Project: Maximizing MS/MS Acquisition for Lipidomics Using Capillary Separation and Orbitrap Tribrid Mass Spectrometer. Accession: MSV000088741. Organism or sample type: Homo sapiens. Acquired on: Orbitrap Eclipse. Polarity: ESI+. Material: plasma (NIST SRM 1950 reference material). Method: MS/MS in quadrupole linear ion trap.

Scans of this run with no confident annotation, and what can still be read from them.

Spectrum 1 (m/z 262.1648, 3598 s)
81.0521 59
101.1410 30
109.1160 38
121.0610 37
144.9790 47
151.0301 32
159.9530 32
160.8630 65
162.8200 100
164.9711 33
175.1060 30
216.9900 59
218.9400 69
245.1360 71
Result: Tentative composition C12H24NO5+. Another ion of the same compound would help confirm this. Much of the strong signal is not assigned to this ion.

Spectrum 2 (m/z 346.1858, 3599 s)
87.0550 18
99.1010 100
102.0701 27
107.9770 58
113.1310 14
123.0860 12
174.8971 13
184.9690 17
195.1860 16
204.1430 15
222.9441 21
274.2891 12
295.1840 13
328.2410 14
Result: Not annotated.

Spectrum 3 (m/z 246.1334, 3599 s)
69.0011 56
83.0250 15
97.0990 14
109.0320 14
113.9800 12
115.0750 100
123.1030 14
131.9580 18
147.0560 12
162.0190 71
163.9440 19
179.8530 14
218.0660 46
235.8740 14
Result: Tentative composition C11H20NO5+. Much of the strong signal is not assigned to this ion.

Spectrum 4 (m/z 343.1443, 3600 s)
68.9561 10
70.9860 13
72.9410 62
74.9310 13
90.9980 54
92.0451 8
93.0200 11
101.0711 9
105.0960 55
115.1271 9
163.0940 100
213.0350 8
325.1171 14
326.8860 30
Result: Unassigned.

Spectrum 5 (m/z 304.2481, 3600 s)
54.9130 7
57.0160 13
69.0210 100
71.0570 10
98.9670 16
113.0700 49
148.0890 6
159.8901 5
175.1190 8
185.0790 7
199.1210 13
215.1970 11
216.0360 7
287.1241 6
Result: Tentative composition C16H34NO4+.

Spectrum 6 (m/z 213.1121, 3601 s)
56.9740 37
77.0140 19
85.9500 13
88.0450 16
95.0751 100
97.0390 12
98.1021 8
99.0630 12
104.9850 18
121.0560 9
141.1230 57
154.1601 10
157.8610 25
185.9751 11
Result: Tentative composition C11H17O4+. Another ion of the same compound would help confirm this. Much of the strong signal is not assigned to this ion.

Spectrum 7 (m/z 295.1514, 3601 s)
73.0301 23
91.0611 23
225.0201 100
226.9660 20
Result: Tentative composition C14H24NaO5+. Another ion of the same compound would help confirm this. Much of the strong signal is not assigned to this ion.

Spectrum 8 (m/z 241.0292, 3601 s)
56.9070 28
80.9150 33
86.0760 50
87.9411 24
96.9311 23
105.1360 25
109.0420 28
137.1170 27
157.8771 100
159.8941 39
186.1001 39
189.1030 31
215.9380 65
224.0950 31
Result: No annotation.
